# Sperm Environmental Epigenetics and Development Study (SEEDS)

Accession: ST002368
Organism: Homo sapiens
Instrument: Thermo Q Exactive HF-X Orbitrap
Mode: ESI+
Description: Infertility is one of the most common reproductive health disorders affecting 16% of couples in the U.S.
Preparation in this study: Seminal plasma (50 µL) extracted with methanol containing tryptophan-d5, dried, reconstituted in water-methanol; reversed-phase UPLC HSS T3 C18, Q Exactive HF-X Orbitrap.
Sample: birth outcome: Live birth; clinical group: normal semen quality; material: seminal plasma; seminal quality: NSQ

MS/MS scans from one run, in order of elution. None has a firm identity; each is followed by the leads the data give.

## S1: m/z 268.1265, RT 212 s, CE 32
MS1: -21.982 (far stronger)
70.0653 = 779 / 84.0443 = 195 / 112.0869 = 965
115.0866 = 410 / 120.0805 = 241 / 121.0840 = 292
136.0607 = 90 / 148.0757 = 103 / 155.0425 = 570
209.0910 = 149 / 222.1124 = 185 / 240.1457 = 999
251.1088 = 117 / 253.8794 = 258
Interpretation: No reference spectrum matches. No confident formula. Fragments with one fitting formula: 115.0866 C5H11N2O+, 112.0869 C5H10N3+, 84.0443 C4H6NO+, 70.0653 C4H8N+. Often a marker: 84.0443 (glutamate or glutamine fragment), 70.0653 (proline immonium); isomers are possible.

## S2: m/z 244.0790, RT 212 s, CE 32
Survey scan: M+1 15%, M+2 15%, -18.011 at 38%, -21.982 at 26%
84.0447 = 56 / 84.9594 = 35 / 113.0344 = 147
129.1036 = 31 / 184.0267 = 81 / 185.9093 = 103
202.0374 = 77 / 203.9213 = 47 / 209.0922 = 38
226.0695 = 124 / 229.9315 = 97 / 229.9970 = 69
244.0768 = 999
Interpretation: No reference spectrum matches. No confident formula. Mass differences fit H2O to 226.0695. Fragments with one fitting formula: 113.0344 C4H5N2O2+, 84.0447 C4H6NO+. Often a marker: 84.0447 (glutamate or glutamine fragment); isomers are possible.

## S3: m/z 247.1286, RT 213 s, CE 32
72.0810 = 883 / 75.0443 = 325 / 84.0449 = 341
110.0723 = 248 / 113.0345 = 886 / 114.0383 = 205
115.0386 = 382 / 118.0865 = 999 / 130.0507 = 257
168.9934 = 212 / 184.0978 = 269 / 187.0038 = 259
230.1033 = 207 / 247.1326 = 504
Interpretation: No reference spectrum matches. Ranked ion formulas (unconfirmed): C10H19N2O5+ (score 0.94, explains 62%). Top candidate: [M+H]+ of C10H18N2O5. Assuming C10H19N2O5+: fragment formulas: 230.1033 C10H16NO5+, 184.0978 C9H14NO3+, 130.0507 C5H8NO3+, 118.0865 C5H12NO2+, 115.0386 C5H7O3+, 113.0345 C4H5N2O2+, 84.0449 C4H6NO+, 75.0443 C3H7O2+, 72.0810 C4H10N+. Mass differences fit C5H7NO3 to 118.0865. The spectrum may be mixed.

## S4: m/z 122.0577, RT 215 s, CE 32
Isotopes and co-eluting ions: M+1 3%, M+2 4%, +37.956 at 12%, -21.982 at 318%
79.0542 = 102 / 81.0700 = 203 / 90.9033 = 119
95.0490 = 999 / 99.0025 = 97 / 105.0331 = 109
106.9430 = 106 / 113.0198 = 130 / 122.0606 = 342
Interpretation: Best ion formula, uncertain: C7H8NO+. Confidence 0.86.
Peaks: 79.0542 = C6H7+ loss of HNCO; 95.0490 = C6H7O+ loss of HCN; 105.0331 = C7H5O+ loss of NH3; 122.0606 = precursor

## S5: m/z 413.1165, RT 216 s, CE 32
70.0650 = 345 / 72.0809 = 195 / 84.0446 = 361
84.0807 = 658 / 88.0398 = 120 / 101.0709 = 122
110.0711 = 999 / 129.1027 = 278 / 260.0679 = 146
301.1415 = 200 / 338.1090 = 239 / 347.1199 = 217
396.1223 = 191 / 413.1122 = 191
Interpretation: Ion C15H22N2NaO10+, likely [M+Na]+ of C15H22N2O10; structure open. This scan alone may not settle the call. Confidence 0.91.
Peaks: 70.0650 = C4H8N+; 72.0809 = C4H10N+; 84.0446 = C4H6NO+; 84.0807 = C5H10N+; 88.0398 = C3H6NO2+; 101.0709 = C4H9N2O+; 129.1027 = C6H13N2O+; 260.0679 = C14H12O5+•; 338.1090 = C12H20NO10+ loss of C3H2NNa; 413.1122 = precursor

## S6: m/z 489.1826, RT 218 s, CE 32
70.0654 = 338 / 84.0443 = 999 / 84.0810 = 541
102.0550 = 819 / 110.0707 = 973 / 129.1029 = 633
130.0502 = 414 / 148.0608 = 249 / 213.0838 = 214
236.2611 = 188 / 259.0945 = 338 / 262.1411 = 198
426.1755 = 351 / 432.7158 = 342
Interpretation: Best ion formula, uncertain: C19H29N4O11+. This ion alone may not settle the call. Confidence 0.57.
Peaks: 70.0654 = C4H8N+; 84.0443 = C4H6NO+; 84.0810 = C5H10N+; 102.0550 = C4H8NO2+; 110.0707 = C5H8N3+; 129.1029 = C6H13N2O+; 130.0502 = C5H8NO3+; 148.0608 = C5H10NO4+; 213.0838 = C4H13N4O6+; 259.0945 = C13H13N3O3+•; 426.1755 = C18H26N4O8+•

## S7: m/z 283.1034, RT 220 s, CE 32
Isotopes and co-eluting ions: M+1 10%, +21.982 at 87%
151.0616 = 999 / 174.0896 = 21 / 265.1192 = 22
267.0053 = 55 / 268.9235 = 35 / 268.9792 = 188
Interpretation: Ion C11H15N4O5+, likely [M+H]+ of C11H14N4O5; structure open. Confidence 0.72.
Peaks: 151.0616 = C6H7N4O+ loss of C5H8O4

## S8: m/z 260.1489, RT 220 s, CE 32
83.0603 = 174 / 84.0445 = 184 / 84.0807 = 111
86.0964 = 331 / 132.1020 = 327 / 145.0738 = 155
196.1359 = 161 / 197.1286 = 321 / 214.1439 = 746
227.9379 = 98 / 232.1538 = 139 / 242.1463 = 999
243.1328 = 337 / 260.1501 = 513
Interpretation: Best ion formula, uncertain: C12H22NO5+. Confidence 0.73. The spectrum may be mixed.
Peaks: 84.0445 = C4H6NO+ loss of C8H16O4; 84.0807 = C5H10N+ loss of C7H12O5; 86.0964 = C5H12N+ loss of C7H10O5; 132.1020 = C6H14NO2+ loss of C6H8O3; 214.1439 = C11H20NO3+ loss of CH2O2; 232.1538 = C11H22NO4+ loss of CO; 260.1501 = precursor

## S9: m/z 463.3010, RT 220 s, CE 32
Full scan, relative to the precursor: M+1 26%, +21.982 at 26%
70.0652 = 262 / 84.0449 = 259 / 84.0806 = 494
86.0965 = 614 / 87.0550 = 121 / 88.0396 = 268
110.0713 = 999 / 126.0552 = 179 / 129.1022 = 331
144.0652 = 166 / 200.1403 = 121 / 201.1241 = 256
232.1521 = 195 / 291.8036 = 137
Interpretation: Best ion formula, uncertain: C22H43N2O8+. This ion alone may not settle the call. Confidence 0.89.
Peaks: 70.0652 = C4H8N+; 84.0449 = C4H6NO+; 84.0806 = C5H10N+; 86.0965 = C5H12N+; 87.0550 = C3H7N2O+; 88.0396 = C3H6NO2+; 126.0552 = C6H8NO2+; 129.1022 = C6H13N2O+; 144.0652 = C6H10NO3+; 201.1241 = C9H17N2O3+

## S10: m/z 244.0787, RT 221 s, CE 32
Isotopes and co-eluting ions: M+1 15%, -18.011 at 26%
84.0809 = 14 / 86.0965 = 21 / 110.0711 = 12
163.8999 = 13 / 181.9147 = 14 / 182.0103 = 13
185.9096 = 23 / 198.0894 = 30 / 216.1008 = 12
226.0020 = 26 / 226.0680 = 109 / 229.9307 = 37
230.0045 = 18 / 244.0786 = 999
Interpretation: The ion is C8H15NNaO6+. This scan alone may not settle the call.

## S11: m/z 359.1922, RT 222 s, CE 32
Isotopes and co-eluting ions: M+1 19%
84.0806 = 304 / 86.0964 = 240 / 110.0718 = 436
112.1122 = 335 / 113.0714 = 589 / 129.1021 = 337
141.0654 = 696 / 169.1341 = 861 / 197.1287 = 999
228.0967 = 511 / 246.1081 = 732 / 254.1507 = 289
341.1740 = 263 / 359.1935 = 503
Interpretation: Best ion formula, uncertain: C15H27N4O6+. Confidence 0.57.
Peaks: 84.0806 = C5H10N+; 86.0964 = C5H12N+; 110.0718 = C5H8N3+; 112.1122 = C7H14N+; 113.0714 = C5H9N2O+; 129.1021 = C6H13N2O+; 141.0654 = C6H9N2O2+; 169.1341 = C9H17N2O+ loss of C6H10N2O5; 197.1287 = C10H17N2O2+ loss of C5H10N2O4; 246.1081 = C9H16N3O5+ loss of C6H11NO; 254.1507 = C12H20N3O3+ loss of C3H7NO3; 359.1935 = precursor

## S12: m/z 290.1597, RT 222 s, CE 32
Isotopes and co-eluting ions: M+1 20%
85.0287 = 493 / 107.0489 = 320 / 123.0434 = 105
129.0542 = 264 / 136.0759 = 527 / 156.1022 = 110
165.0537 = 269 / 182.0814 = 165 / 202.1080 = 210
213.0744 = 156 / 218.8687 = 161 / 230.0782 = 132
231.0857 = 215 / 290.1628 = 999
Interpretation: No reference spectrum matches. Ranked ion formulas (unconfirmed): C13H24NO6+ (score 0.62, explains 61%). Top candidate: [M+H]+ of C13H23NO6. Assuming C13H24NO6+: fragment formulas: 231.0857 C10H15O6+, 202.1080 C9H16NO4+, 156.1022 C8H14NO2+, 136.0759 C8H10NO+, 129.0542 C6H9O3+, 123.0434 C7H7O2+, 107.0489 C7H7O+, 85.0287 C4H5O2+. Mass differences fit C3H9N to 231.0857.

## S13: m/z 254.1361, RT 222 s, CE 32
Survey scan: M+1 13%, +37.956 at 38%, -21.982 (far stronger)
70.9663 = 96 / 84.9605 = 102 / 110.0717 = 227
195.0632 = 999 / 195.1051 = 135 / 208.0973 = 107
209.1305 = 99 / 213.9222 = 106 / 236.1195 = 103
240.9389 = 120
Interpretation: A weak lead: CAR 4:0, C11H21NO4, [M+Na]+. This scan alone may not settle the call. Confidence 0.62.
Peaks: 195.0632 = C8H12NaO4+ loss of C3H9N

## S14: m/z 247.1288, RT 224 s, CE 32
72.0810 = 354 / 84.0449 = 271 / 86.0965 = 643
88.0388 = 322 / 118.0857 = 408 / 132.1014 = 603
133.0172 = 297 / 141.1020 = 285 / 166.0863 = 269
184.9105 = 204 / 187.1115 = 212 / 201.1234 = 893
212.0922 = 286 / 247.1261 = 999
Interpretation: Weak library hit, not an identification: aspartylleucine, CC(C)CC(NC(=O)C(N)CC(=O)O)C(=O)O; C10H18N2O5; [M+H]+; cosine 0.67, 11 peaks. Ranked ion formulas (unconfirmed): C10H19N2O5+ (score 0.87, explains 67%). Top candidate: [M+H]+ of C10H18N2O5. Assuming C10H19N2O5+: fragment formulas: 212.0922 C10H14NO4+, 201.1234 C9H17N2O3+, 166.0863 C9H12NO2+, 141.1020 C7H13N2O+, 132.1014 C6H14NO2+, 118.0857 C5H12NO2+, 88.0388 C3H6NO2+, 86.0965 C5H12N+, 84.0449 C4H6NO+, 72.0810 C4H10N+. Mass differences fit H2O + NH3 to 212.0922, CH2O2 to 201.1234, C5H7NO3 to 118.0857.

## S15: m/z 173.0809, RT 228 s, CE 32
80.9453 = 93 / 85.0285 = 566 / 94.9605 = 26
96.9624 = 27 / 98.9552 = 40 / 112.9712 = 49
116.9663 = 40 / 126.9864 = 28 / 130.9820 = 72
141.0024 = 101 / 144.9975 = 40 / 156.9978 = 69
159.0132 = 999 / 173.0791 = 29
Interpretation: The ion is C8H13O4+. This scan alone may not settle the call. Much of the strong signal is not assigned to this ion. The spectrum may be mixed.

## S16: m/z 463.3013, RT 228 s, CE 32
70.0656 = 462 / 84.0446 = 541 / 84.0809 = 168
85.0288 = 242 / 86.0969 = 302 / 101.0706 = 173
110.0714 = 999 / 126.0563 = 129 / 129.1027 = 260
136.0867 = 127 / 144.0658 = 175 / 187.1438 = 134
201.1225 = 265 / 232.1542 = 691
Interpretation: The ion is C22H43N2O8+. This ion alone may not settle the call. Confidence 0.94. The spectrum may be mixed.
Peaks: 70.0656 = C4H8N+; 84.0446 = C4H6NO+; 84.0809 = C5H10N+; 85.0288 = C4H5O2+; 86.0969 = C5H12N+; 101.0706 = C4H9N2O+; 129.1027 = C6H13N2O+; 144.0658 = C6H10NO3+; 187.1438 = C9H19N2O2+; 201.1225 = C9H17N2O3+; 232.1542 = C11H22NO4+

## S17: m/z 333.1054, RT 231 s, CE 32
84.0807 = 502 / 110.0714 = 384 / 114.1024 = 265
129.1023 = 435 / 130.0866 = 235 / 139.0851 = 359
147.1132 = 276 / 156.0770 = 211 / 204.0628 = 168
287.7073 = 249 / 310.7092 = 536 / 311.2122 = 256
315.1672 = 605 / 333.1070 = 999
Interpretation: The ion is C14H18N2NaO6+. This scan alone may not settle the call.

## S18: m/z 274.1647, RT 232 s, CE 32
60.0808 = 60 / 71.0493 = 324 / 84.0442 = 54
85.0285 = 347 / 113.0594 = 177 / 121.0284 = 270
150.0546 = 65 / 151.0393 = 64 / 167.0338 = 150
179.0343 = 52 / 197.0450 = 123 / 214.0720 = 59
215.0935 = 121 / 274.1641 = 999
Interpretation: A weak lead: CAR 6:1;O, C13H23NO5, [M+H]+. Confidence 0.56. The spectrum may be mixed.
Peaks: 60.0808 = C3H10N+; 71.0493 = C4H7O+; 84.0442 = C4H6NO+ loss of C9H18O4; 85.0285 = C4H5O2+ loss of C9H19NO3; 113.0594 = C6H9O2+ loss of C7H15NO3; 121.0284 = C7H5O2+ loss of C6H19NO3; 150.0546 = C8H8NO2+ loss of C5H16O3; 274.1641 = precursor

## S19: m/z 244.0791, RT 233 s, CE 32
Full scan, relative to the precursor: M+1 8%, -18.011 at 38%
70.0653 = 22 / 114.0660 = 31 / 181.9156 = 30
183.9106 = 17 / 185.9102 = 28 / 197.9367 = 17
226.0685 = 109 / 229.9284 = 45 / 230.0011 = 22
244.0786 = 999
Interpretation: [M+Na]+ of C8H15NO6; a weak lead is N-acetylglucosamine, CC(=O)NC1C(O)OC(CO)C(O)C1O or something close to it.

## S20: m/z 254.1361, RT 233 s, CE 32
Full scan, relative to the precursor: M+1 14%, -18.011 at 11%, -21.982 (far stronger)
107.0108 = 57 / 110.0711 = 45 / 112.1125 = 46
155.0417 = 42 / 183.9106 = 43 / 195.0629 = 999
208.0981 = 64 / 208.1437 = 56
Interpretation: A weak lead: CAR 4:0, C11H21NO4, [M+Na]+. Confidence 0.60.
Peaks: 107.0108 = C4H4NaO2+ loss of C7H17NO2; 112.1125 = C7H14N+ loss of C4H7NaO4; 195.0629 = C8H12NaO4+ loss of C3H9N

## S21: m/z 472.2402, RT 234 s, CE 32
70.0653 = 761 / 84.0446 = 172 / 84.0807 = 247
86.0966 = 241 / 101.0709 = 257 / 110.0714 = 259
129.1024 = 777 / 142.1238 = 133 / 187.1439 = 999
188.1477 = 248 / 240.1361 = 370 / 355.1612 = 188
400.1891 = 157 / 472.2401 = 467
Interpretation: Ion C20H34N5O8+, likely [M+H]+ of C20H33N5O8; structure open. This scan alone may not settle the call. Confidence 0.77. The spectrum may be mixed.
Candidates for C20H35N5O9 [M+H-H2O]+, with the chance of each: 14% CC(C)C(NC(=O)C(CC(=O)O)NC(=O)C(CCCCN)NC(=O)C(N)CCC(=O)O)C(=O)O (in silico); 86% none of these
Peaks: 70.0653 = C4H8N+; 84.0446 = C4H6NO+; 84.0807 = C5H10N+; 86.0966 = C5H12N+; 101.0709 = C4H9N2O+; 110.0714 = C5H8N3+; 129.1024 = C6H13N2O+; 187.1439 = C9H19N2O2+; 355.1612 = C15H23N4O6+ loss of C5H11NO2; 472.2401 = precursor

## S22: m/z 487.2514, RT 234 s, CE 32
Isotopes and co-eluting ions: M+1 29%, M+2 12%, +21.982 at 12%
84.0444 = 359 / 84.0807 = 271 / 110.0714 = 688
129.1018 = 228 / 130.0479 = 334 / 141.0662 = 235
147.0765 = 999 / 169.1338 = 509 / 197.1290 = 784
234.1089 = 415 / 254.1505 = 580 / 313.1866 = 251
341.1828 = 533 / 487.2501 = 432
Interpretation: Best ion formula, uncertain: C20H35N6O8+. This spectrum alone may not be enough to confirm it. Confidence 0.73.
Candidates for C20H34N6O8 [M+H]+, with the chance of each: 13% CC(NC(=O)C(N)CC(=O)O)C(=O)NCC(=O)N1CCCC1C(=O)NC(CCCCN)C(=O)O (in silico); 87% none of these
Peaks: 84.0444 = C4H6NO+; 84.0807 = C5H10N+; 110.0714 = C5H8N3+; 129.1018 = C6H13N2O+; 141.0662 = C6H9N2O2+; 147.0765 = C5H11N2O3+; 169.1338 = C9H17N2O+; 197.1290 = C10H17N2O2+; 234.1089 = C8H16N3O5+; 254.1505 = C12H20N3O3+; 341.1828 = C15H25N4O5+ loss of C5H10N2O3; 487.2501 = precursor

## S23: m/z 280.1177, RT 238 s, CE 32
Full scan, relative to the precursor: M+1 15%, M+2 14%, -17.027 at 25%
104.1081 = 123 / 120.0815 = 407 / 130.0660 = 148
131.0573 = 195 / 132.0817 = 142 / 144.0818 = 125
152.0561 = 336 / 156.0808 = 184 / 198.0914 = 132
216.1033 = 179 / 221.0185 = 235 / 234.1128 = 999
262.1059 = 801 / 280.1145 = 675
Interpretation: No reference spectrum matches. No confident formula. Mass differences fit CH2O2 to 234.1128. Fragments with one fitting formula: 156.0808 C11H10N+.

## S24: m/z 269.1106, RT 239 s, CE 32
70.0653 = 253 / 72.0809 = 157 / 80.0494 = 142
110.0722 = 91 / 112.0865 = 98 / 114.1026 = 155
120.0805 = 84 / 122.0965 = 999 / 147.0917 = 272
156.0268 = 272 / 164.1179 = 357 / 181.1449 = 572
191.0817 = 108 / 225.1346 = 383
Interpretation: The ion is C10H18N2NaO5+. Class: Carboxylic acids and derivatives. This scan alone may not settle the call. Confidence 0.91. The spectrum may be mixed.
Candidates for C10H18N2O5 [M+Na]+, with the chance of each: 11% Ile-Asp, CCC(C)C(N)C(=O)NC(CC(=O)O)C(=O)O; 3% Leu-Asp, CC(C)CC(N)C(=O)NC(CC(=O)O)C(=O)O; 3% aspartylleucine, CC(C)CC(NC(=O)C(N)CC(=O)O)C(=O)O; 83% none of these
Peaks: 70.0653 = C4H8N+ loss of C6H10NNaO5; 72.0809 = C4H10N+ loss of C6H8NNaO5; 80.0494 = C5H6N+ loss of C5H12NNaO5; 120.0805 = C8H10N+ loss of C2H8NNaO5; 122.0965 = C8H12N+ loss of C2H6NNaO5; 147.0917 = C9H11N2+ loss of CH7NaO5; 156.0268 = C4H7NNaO4+ loss of C6H11NO; 191.0817 = C10H11N2O2+ loss of H7NaO3

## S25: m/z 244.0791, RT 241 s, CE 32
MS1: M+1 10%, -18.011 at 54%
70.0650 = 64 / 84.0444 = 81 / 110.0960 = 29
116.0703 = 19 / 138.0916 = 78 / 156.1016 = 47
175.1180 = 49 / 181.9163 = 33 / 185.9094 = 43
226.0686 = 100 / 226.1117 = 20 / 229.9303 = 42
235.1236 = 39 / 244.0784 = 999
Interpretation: [M+Na]+ of C8H15NO6; a weak lead is N-acetylglucosamine, CC(=O)NC1C(O)OC(CO)C(O)C1O or something close to it. Class: Organooxygen compounds. This scan alone may not settle the call. Confidence 0.61.
Peaks: 70.0650 = C4H8N+ loss of C4H7NaO6; 84.0444 = C4H6NO+ loss of C4H9NaO5; 116.0703 = C5H10NO2+ loss of C3H5NaO4; 226.0686 = C8H13NNaO5+ loss of H2O; 244.0784 = precursor

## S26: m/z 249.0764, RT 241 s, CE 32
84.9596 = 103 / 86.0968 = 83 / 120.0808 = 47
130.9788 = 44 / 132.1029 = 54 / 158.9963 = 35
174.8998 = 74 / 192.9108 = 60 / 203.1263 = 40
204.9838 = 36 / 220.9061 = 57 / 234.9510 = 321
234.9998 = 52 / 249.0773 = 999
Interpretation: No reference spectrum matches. No confident formula. Fragments with one fitting formula: 86.0968 C5H12N+. Often a marker: 86.0968 (leucine or isoleucine immonium); isomers are possible. The spectrum may be mixed.

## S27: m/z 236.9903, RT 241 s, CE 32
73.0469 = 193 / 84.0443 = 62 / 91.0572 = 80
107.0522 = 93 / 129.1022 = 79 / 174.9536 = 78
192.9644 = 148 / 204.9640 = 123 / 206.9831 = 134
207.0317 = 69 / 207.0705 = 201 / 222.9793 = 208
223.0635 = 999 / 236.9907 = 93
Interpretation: Likely siloxane background ion. Confidence 0.95. The spectrum may be mixed.

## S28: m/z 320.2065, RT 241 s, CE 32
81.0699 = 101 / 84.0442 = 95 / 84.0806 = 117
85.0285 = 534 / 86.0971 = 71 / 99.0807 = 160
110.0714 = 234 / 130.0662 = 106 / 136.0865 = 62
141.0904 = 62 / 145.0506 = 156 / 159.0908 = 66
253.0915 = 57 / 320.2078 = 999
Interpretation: A weak lead: CAR 8:0;O2, C15H29NO6, [M+H]+. Confidence 0.75. The spectrum may be mixed.
Peaks: 81.0699 = C6H9+; 84.0442 = C4H6NO+; 84.0806 = C5H10N+; 85.0285 = C4H5O2+; 86.0971 = C5H12N+; 99.0807 = C6H11O+; 130.0662 = C9H8N+ loss of C6H22O6; 141.0904 = C8H13O2+ loss of C7H17NO4; 145.0506 = C6H9O4+ loss of C9H21NO2; 320.2078 = precursor

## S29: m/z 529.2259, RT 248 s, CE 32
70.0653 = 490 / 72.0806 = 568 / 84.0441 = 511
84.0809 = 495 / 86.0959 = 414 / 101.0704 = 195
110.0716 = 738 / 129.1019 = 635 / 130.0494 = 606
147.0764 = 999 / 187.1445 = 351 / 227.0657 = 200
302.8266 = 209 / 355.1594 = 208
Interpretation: Ion C21H33N6O10+, likely [M+H]+ of C21H32N6O10; structure open. Confidence 0.84. The spectrum may be mixed.
Candidates for C21H32N6O10 [M+H]+, with the chance of each: 16% CC(C)C(NC(=O)CNC(=O)C(CC(=O)O)NC(=O)C1CCC(=O)N1)C(=O)NC(CCC(N)=O)C(=O)O (in silico); 84% none of these
Peaks: 70.0653 = C4H8N+; 72.0806 = C4H10N+; 84.0441 = C4H6NO+; 84.0809 = C5H10N+; 86.0959 = C5H12N+; 101.0704 = C4H9N2O+; 110.0716 = C5H8N3+; 129.1019 = C6H13N2O+; 130.0494 = C5H8NO3+; 147.0764 = C5H11N2O3+; 187.1445 = C9H19N2O2+; 227.0657 = C9H11N2O5+; 355.1594 = C14H27O10+ loss of C7H6N6
